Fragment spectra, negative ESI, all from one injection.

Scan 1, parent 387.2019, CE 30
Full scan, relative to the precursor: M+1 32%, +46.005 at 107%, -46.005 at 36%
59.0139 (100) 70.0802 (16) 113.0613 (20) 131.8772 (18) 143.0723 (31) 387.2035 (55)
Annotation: Ion formula probably C19H31O8-. Estimated probability 0.85. Eluted at 298 s.
Assigned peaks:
  387.2035 C19H31O8- (precursor)
  143.0723 C7H11O3-
  113.0613 C6H9O2-
  59.0139 C2H3O2-

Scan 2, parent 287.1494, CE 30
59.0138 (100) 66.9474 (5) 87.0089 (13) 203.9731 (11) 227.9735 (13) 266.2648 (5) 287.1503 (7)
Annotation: Ion formula probably C14H23O6-. Estimated probability 0.57. The spectrum may be mixed. Eluted at 298 s.
Assigned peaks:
  287.1503 C14H23O6- (precursor)
  87.0089 C3H3O3-
  59.0138 C2H3O2-

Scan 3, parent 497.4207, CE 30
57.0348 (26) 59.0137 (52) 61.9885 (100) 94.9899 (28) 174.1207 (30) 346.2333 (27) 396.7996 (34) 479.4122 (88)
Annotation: Ion formula probably C30H57O5-. Some main peaks are unassigned, so the spectrum may be mixed. The spectrum may be mixed. Eluted at 298 s.

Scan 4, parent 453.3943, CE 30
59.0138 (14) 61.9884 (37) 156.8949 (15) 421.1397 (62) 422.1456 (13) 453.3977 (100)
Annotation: Ion formula probably C28H53O4-. This scan alone may not settle the call. Some main peaks are unassigned, so the spectrum may be mixed. The spectrum may be mixed. Eluted at 299 s.

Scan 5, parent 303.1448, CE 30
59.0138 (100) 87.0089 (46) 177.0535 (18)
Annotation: Ion formula probably C14H23O7-. Estimated probability 0.86. The spectrum may be mixed. Eluted at 299 s.
Assigned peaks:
  87.0089 C3H3O3-
  59.0138 C2H3O2-

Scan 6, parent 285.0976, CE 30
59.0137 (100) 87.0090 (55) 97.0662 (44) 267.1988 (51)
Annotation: Ion formula probably C13H17O7-. Estimated probability 0.62. Eluted at 299 s.
Assigned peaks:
  97.0662 C6H9O- (C7H8O6 lost)
  87.0090 C3H3O3- (C10H14O4 lost)
  59.0137 C2H3O2-

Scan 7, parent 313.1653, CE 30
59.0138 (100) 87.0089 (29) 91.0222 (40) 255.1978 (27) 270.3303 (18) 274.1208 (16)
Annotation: Ion formula probably C16H25O6-. This scan alone may not settle the call. Estimated probability 0.85. The spectrum may be mixed. Eluted at 299 s.
Assigned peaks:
  87.0089 C3H3O3-
  59.0138 C2H3O2-

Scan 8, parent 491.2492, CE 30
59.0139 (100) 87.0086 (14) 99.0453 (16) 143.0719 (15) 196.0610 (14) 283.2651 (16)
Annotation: Ion formula probably C23H39O11-. This scan alone may not settle the call. Estimated probability 0.80. The spectrum may be mixed. Eluted at 299 s.
Assigned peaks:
  283.2651 C18H35O2-
  143.0719 C7H11O3-
  99.0453 C5H7O2-
  87.0086 C3H3O3-
  59.0139 C2H3O2-

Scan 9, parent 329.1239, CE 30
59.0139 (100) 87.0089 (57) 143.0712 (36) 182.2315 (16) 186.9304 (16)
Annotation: Ion formula probably C15H21O8-. This scan alone may not settle the call. Estimated probability 0.86. The spectrum may be mixed. Eluted at 299 s.
Assigned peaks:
  143.0712 C7H11O3- (C8H10O5 lost)
  87.0089 C3H3O3-
  59.0139 C2H3O2-

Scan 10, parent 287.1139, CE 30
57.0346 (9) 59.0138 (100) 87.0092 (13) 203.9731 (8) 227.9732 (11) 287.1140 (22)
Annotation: Ion formula probably C13H19O7-. Estimated probability 0.56. Eluted at 300 s.
Assigned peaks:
  287.1140 C13H19O7- (precursor)
  87.0092 C3H3O3-
  59.0138 C2H3O2-
  57.0346 C3H5O-

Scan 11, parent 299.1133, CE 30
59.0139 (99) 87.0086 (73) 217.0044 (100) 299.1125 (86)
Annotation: Composition C14H19O7-; not identified further. Estimated probability 0.90. The spectrum may be mixed. Eluted at 300 s.
Assigned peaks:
  299.1125 C14H19O7- (precursor)
  87.0086 C3H3O3-
  59.0139 C2H3O2-

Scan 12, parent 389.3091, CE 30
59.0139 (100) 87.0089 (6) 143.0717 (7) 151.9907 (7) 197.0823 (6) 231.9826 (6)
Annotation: Ranked ion formulas (unconfirmed): C22H45O3S-, score 0.29. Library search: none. The spectrum may be mixed. Eluted at 300 s.

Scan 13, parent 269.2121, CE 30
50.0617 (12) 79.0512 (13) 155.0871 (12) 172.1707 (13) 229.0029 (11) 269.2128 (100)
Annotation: Ion formula probably C16H29O3-. This scan alone may not settle the call. The spectrum may be mixed. Eluted at 300 s.

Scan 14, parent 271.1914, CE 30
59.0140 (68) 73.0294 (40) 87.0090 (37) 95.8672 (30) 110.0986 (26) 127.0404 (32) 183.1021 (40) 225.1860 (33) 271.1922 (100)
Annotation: Composition C15H27O4-; not identified further. This scan alone may not settle the call. Estimated probability 0.98. The spectrum may be mixed. Eluted at 300 s.
Assigned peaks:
  271.1922 C15H27O4- (precursor)
  225.1860 C14H25O2- (CH2O2 lost)
  183.1021 C10H15O3- (C5H12O lost)
  127.0404 C6H7O3- (C9H20O lost)
  87.0090 C3H3O3- (C12H24O lost)
  73.0294 C3H5O2- (C12H22O2 lost)
  59.0140 C2H3O2-

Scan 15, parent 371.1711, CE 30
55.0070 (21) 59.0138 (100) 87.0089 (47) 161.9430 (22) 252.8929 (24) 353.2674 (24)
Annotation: Ion formula probably C18H27O8-. Estimated probability 0.80. The spectrum may be mixed. Eluted at 300 s.
Assigned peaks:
  87.0089 C3H3O3-
  59.0138 C2H3O2-

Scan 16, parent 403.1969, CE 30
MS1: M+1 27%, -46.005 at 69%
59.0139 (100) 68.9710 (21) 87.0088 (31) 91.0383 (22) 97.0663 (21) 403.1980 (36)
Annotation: Ion formula probably C19H31O9-. Estimated probability 0.54. Eluted at 300 s.
Assigned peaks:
  403.1980 C19H31O9- (precursor)
  97.0663 C6H9O-
  87.0088 C3H3O3-
  59.0139 C2H3O2-

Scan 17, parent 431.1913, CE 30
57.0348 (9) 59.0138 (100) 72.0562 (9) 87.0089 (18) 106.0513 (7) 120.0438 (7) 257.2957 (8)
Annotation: Ion formula probably C20H31O10-. Estimated probability 0.62. The spectrum may be mixed. Eluted at 300 s.
Assigned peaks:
  87.0089 C3H3O3-
  59.0138 C2H3O2-
  57.0348 C3H5O-

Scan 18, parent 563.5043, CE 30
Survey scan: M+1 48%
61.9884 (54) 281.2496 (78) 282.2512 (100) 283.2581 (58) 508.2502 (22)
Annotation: Composition C36H67O4-; not identified further. Some main peaks are unassigned, so the spectrum may be mixed. Eluted at 300 s.

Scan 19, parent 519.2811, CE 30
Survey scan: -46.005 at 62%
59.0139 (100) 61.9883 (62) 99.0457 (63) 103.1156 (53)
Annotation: Ion formula probably C25H43O11-. Another ion of the same compound would help confirm this. Estimated probability 0.65. Eluted at 300 s.
Assigned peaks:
  99.0457 C5H7O2-
  59.0139 C2H3O2-

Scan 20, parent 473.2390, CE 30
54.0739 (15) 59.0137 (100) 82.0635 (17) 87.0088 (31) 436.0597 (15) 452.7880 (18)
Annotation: Ion formula probably C23H37O10-. This scan alone may not settle the call. Estimated probability 0.84. The spectrum may be mixed. Eluted at 300 s.
Assigned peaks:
  87.0088 C3H3O3-
  59.0137 C2H3O2-

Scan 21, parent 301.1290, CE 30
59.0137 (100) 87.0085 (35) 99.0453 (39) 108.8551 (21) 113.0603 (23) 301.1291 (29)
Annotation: Ion formula probably C14H21O7-. Estimated probability 0.87. The spectrum may be mixed. Eluted at 300 s.
Assigned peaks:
  301.1291 C14H21O7- (precursor)
  113.0603 C6H9O2- (C8H12O5 lost)
  99.0453 C5H7O2-
  87.0085 C3H3O3-
  59.0137 C2H3O2-

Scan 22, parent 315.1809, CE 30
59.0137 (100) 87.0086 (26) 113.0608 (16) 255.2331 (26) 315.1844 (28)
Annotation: Ion formula probably C16H27O6-. Estimated probability 0.66. The spectrum may be mixed. Eluted at 300 s.
Assigned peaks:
  315.1844 C16H27O6- (precursor)
  113.0608 C6H9O2-
  87.0086 C3H3O3-
  59.0137 C2H3O2-

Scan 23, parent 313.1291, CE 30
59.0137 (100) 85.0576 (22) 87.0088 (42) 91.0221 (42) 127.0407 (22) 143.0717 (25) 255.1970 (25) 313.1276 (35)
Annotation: Ion formula probably C15H21O7-. This scan alone may not settle the call. Estimated probability 0.82. The spectrum may be mixed. Eluted at 300 s.
Assigned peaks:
  313.1276 C15H21O7- (precursor)
  143.0717 C7H11O3- (C8H10O4 lost)
  127.0407 C6H7O3- (C9H14O4 lost)
  87.0088 C3H3O3-
  59.0137 C2H3O2-

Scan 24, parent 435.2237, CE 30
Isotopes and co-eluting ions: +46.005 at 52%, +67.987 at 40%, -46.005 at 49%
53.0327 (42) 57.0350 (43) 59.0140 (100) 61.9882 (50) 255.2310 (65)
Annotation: Composition C20H35O10-; not identified further. Another ion of the same compound would help confirm this. Eluted at 301 s.

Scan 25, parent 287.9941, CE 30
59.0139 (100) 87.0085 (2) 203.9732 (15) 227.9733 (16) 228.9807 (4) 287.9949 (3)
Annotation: Mass differences fit C2H4O2 to 227.9733. Ranked ion formulas (unconfirmed): C8H8N3O5P2-, score 0.37. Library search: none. Eluted at 301 s.

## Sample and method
Organism or sample type: Caenorhabditis elegans
MS platform: Thermo Orbitrap ID-X Tribrid
Sample: genotype: wild type; method: negative mode lipidomics, C18; time: day 1 adult; material: whole worms (day 1 adults); medium: NGM plates with OP50, 51 mM NaCl; sample source: C.Elegans tissue
Data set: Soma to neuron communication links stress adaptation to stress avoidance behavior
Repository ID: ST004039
